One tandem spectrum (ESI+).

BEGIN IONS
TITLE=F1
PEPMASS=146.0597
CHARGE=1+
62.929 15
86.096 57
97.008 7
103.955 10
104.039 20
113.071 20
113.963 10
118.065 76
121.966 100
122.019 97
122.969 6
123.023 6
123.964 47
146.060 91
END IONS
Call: Best ion formula, uncertain: C9H8NO+. Some main peaks are unassigned, so the spectrum may be mixed. Retention 159 s.

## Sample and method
Species: Equus quagga boehmi
Mass spectrometer: Q Exactive
Extract: 50% methanol
Material: feces
Method: LC-MS/MS, Q Exactive, DDA
Dataset: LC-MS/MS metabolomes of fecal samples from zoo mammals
Tags: Feces
Accession: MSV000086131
